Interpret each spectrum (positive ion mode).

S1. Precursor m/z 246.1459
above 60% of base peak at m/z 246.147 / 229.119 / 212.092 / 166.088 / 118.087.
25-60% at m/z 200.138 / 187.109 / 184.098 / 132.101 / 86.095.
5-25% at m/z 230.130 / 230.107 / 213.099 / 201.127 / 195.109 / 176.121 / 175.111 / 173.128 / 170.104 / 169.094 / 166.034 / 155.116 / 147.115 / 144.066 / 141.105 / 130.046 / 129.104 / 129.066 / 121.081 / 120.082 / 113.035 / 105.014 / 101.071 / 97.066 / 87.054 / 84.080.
Mass differences fit NH3 to 229.119. Formula candidates: C10H20N3O4+ 0.96. If right, neutral C10H19N3O4, [M+H]+. Assuming C10H20N3O4+: fragments: 229.119 C10H17N2O4+, 200.138 C9H18N3O2+, 187.109 C8H15N2O3+, 173.128 C8H17N2O2+, 144.066 C6H10NO3+, 132.101 C6H14NO2+, 129.066 C5H9N2O2+, 118.087 C5H12NO2+, 113.035 C4H5N2O2+, 101.071 C4H9N2O+, 84.080 C5H10N+. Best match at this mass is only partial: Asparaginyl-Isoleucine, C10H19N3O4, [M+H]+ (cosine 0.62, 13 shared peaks). RT = 1.0 min

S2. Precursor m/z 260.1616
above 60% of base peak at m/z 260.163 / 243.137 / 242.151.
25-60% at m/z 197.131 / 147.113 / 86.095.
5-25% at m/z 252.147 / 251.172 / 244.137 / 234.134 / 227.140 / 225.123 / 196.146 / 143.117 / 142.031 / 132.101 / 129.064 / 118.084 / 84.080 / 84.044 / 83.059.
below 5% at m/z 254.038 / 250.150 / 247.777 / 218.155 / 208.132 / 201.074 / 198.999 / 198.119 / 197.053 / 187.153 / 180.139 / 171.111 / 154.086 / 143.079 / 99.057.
Mass differences fit H2O to 242.151, CH2O2 + H2O to 196.146. Small ions: 147.113 C6H15N2O2+, 84.080 C5H10N+, 84.044 C4H6NO+. No confident formula. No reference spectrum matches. RT = 1.0 min

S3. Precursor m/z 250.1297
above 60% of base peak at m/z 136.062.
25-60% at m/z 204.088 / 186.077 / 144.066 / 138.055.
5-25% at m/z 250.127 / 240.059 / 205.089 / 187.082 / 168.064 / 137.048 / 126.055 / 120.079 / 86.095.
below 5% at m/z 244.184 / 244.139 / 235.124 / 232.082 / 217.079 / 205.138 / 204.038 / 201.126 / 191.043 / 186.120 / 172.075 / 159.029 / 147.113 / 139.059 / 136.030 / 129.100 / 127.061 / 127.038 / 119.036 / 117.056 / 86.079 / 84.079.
The ion is C10H20NO6+. RT = 1.0 min.
Peaks:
250.127: precursor
204.088: C8H14NO5+ (C2H6O lost)
186.077: C8H12NO4+ (C2H8O2 lost)
168.064: C8H10NO3+ (C2H10O3 lost)
144.066: C6H10NO3+
138.055: C7H8NO2+
137.048: C7H7NO2+•
127.038: C6H7O3+
126.055: C6H8NO2+

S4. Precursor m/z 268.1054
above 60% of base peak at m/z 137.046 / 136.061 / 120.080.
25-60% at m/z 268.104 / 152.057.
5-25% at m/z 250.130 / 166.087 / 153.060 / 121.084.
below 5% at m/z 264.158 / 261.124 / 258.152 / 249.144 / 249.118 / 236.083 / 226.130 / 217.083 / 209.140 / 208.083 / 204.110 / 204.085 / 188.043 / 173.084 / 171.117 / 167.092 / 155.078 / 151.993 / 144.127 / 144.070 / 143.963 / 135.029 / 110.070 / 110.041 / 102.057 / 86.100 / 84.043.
Likely Adenosine, Nc1ncnc2c1ncn2C1OC(CO)C(O)C1O (C10H13N5O4, [M+H]+). RT = 1.0 min.
Ranked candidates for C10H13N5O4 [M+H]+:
Adenosine, Nc1ncnc2c1ncn2C1OC(CO)C(O)C1O 0.81
none of these 0.19
Peaks:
268.104: precursor
152.057: C5H6N5O+
137.046: C5H5N4O+
136.061: C5H6N5+ protonated adenine
135.029: C5H3N4O+
120.080: C8H10N+

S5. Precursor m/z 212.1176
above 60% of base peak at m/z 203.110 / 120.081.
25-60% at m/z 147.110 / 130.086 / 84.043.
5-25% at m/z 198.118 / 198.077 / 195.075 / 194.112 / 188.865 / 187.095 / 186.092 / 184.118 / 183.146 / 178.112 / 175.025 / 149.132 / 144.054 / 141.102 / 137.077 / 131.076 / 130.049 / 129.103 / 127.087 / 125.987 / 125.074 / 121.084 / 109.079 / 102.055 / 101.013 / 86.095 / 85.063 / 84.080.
Small ions: 149.132 C11H17+, 120.081 C8H10N+, 86.095 C5H12N+. No confident formula. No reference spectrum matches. RT = 1.1 min

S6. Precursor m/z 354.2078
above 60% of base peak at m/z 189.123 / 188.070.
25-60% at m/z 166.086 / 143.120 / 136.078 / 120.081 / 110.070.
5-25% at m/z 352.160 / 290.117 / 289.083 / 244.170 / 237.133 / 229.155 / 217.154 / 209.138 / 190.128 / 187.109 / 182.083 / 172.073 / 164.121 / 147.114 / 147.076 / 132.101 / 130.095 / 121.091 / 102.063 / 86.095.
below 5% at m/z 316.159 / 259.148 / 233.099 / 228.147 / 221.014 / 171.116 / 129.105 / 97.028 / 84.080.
Small ions: 147.076 C5H11N2O3+, 120.081 C8H10N+. No confident formula. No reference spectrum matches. RT = 1.1 min

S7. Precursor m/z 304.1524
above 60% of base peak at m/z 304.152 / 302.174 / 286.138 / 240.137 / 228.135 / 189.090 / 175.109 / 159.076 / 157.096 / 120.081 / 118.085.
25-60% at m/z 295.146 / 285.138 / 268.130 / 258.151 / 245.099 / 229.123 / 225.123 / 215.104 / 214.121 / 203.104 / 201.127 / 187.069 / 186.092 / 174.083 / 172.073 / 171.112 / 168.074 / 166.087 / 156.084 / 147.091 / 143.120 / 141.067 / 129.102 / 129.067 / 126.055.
Tentative composition C12H22N3O6+. This scan alone may not settle the call. RT = 1.1 min.
Peaks:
304.152: precursor
286.138: C12H20N3O5+ (H2O lost)
268.130: C12H18N3O4+ (2 H2O lost)
245.099: C9H15N3O5+•
228.135: C10H18N3O3+ (C2H4O3 lost)
225.123: C11H17N2O3+ (CH5NO3 lost)
215.104: C12H13N3O+•
203.104: C11H13N3O+•
189.090: C10H11N3O+•
175.109: C10H13N3+•
171.112: C8H15N2O2+
166.087: C9H12NO2+
159.076: C6H11N2O3+
157.096: C7H13N2O2+
147.091: C9H11N2+
141.067: C6H9N2O2+
129.102: C6H13N2O+
129.067: C5H9N2O2+
126.055: C6H8NO2+
120.081: C8H10N+
118.085: C5H12NO2+

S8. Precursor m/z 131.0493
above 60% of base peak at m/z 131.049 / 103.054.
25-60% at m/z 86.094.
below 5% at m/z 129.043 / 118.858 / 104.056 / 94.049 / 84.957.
Mass differences fit CO to 103.054. Small ions: 103.054 C8H7+. No confident formula. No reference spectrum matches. RT = 1.1 min

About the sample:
Organism or sample type: Mus musculus
MS platform: maXis
This injection: strain: C57Bl/6; material: feces; extract: ethanol-water (9:1); health: obese no IgA; time: 11 months; genotype: Iga knockout; method: reverse phase C18, ESI positive, maXis Impact HD; treatment: high-fat diet; antibiotics: none
Title: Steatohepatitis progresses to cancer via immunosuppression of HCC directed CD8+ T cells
